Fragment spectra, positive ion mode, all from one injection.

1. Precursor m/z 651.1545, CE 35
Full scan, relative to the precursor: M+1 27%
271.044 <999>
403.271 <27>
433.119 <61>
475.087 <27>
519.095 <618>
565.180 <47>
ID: Ion formula C29H31O17+; adduct and structure open. This scan alone may not settle the call. Observed at 77.1 min.
Assigned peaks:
- 271.044: C11H11O8+
- 519.095: C27H19O11+ loss of C2H12O6

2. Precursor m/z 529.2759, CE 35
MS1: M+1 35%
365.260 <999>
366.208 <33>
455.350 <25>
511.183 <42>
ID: Formula candidates: C25H41N2O10+ (score 0.37, explains 71%). Observed at 77.2 min.

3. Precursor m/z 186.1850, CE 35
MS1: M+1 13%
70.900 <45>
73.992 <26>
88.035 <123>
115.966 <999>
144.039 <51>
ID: Ion formula C11H24NO+; adduct and structure open. This scan alone may not settle the call. Much of the strong signal is not assigned to this ion. Observed at 77.3 min.

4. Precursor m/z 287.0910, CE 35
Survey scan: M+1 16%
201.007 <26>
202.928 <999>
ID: Tentative composition C16H15O5+. This scan alone may not settle the call. Much of the strong signal is not assigned to this ion. Observed at 77.5 min.

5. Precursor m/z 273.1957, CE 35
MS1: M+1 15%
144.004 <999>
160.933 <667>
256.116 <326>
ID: Ion formula C17H25N2O+; adduct and structure open. This scan alone may not settle the call. Much of the strong signal is not assigned to this ion. Observed at 77.7 min.

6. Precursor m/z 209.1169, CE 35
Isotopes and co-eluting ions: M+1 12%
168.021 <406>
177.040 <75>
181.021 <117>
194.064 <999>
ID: Ion formula C12H17O3+; adduct and structure open. This scan alone may not settle the call. Much of the strong signal is not assigned to this ion. Observed at 77.8 min.

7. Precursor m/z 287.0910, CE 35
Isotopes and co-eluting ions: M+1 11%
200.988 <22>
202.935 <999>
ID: Ion formula C16H15O5+; adduct and structure open. This scan alone may not settle the call. Much of the strong signal is not assigned to this ion. Observed at 78.0 min.

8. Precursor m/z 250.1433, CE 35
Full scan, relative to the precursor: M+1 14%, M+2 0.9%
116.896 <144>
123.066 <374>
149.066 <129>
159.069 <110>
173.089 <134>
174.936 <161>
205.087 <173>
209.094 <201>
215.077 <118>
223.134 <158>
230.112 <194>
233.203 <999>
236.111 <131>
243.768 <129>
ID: Tentative composition C14H20NO3+. This scan alone may not settle the call. Much of the strong signal is not assigned to this ion. Observed at 78.0 min.

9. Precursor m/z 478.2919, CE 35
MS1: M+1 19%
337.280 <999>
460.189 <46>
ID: Ion formula C23H45NO7P+; adduct and structure open. This scan alone may not settle the call. Observed at 78.0 min.

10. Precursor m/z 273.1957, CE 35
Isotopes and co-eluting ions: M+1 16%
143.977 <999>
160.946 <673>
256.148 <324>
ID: Ion formula C17H25N2O+; adduct and structure open. This scan alone may not settle the call. Much of the strong signal is not assigned to this ion. Observed at 78.0 min.

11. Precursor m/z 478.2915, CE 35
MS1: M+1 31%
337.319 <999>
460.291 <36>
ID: Tentative composition C23H45NO7P+. This scan alone may not settle the call. Observed at 78.0 min.

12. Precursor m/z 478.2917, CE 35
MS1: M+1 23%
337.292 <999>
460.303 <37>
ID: Tentative composition C23H45NO7P+. This scan alone may not settle the call. Observed at 78.1 min.

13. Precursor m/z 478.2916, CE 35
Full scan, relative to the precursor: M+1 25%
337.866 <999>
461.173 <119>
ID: Tentative composition C23H45NO7P+. This scan alone may not settle the call. Much of the strong signal is not assigned to this ion. Observed at 78.1 min.

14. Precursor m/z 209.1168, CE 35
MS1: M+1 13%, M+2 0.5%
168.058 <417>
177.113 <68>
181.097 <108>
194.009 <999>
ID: Ion formula C12H17O3+; adduct and structure open. This scan alone may not settle the call. Much of the strong signal is not assigned to this ion. Observed at 78.2 min.

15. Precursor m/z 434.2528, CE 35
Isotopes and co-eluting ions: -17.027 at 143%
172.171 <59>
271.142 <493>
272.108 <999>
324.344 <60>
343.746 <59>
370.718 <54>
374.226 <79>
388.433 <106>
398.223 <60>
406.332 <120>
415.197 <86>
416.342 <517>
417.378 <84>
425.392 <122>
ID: Tentative composition C24H36NO6+. Another ion of the same compound would help confirm this. Much of the strong signal is not assigned to this ion. Observed at 78.2 min.

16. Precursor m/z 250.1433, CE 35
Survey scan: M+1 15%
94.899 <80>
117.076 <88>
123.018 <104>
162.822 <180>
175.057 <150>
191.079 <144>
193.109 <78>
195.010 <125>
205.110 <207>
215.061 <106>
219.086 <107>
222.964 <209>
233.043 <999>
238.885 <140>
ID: Tentative composition C14H20NO3+. This scan alone may not settle the call. Much of the strong signal is not assigned to this ion. Observed at 78.3 min.

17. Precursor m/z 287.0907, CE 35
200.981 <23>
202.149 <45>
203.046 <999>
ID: Ion formula C16H15O5+; adduct and structure open. This scan alone may not settle the call. Much of the strong signal is not assigned to this ion. Observed at 78.4 min.

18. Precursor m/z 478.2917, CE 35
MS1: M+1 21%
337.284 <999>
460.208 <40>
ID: Ion formula C23H45NO7P+; adduct and structure open. This scan alone may not settle the call. Observed at 78.4 min.

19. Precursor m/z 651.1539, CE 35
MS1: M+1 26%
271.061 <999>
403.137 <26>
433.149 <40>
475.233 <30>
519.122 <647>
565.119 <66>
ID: Ion formula C29H31O17+; adduct and structure open. This scan alone may not settle the call. Observed at 78.4 min.
Assigned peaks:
- 271.061: C15H11O5+
- 433.149: C22H25O9+
- 565.119: C25H25O15+ loss of C4H6O2

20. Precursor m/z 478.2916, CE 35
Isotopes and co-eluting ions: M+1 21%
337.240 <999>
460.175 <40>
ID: Ion formula C23H45NO7P+; adduct and structure open. This scan alone may not settle the call. Observed at 78.4 min.

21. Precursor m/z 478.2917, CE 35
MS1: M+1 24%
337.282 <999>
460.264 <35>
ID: Ion formula C23H45NO7P+; adduct and structure open. This scan alone may not settle the call. Observed at 78.5 min.

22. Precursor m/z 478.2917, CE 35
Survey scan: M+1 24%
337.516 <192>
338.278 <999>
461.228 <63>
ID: Ion formula C23H45NO7P+; adduct and structure open. This scan alone may not settle the call. Observed at 78.5 min.

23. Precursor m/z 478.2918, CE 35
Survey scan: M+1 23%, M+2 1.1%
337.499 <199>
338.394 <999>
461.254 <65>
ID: Ion formula C23H45NO7P+; adduct and structure open. This scan alone may not settle the call. Much of the strong signal is not assigned to this ion. Observed at 78.5 min.

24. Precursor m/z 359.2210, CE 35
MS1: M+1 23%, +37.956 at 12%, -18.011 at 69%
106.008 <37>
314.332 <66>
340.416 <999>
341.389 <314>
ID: Ion formula C22H31O4+; adduct and structure open. This scan alone may not settle the call. Much of the strong signal is not assigned to this ion. Observed at 78.5 min.

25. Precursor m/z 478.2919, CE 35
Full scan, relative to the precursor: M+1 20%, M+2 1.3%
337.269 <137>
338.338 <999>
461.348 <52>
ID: Tentative composition C23H45NO7P+. Observed at 78.5 min.

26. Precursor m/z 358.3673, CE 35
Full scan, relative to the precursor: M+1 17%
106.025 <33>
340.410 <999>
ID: Tentative composition C22H48NO2+. This scan alone may not settle the call. Much of the strong signal is not assigned to this ion. Observed at 78.5 min.

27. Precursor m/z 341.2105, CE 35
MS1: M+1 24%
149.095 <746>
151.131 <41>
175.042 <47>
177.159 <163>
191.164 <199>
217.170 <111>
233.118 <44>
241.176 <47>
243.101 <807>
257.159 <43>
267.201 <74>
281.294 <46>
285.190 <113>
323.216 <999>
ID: Tentative composition C22H29O3+. Observed at 78.6 min.
Assigned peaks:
- 149.095: C10H13O+ loss of C12H16O2
- 191.164: C10H23O3+ loss of C12H6
- 233.118: C14H17O3+ loss of C8H12
- 243.101: C15H15O3+ loss of C7H14

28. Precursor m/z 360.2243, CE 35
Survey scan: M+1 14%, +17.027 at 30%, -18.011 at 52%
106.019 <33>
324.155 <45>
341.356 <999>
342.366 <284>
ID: Tentative composition C22H31O4+. The selected precursor is its M+1 isotope peak. Observed at 78.6 min.

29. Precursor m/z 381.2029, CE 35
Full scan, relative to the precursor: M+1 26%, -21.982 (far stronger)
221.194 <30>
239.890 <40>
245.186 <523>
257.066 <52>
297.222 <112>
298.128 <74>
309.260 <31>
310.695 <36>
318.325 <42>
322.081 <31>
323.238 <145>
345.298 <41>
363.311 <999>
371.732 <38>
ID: Ion formula C22H30NaO4+; adduct and structure open. Another ion of the same compound would help confirm this. Much of the strong signal is not assigned to this ion. Observed at 78.7 min.

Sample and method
Listed for the study as a whole: Petroselinum crispum, blank sample
Instrument: LTQ-FT (Thermo Fisher Scientific)
Sample: cultivar: Paramount; treatment: greenhouse grown; organism: Petroselinum crispum; tissue: shoot
Project: LC-MS analysis of parsley
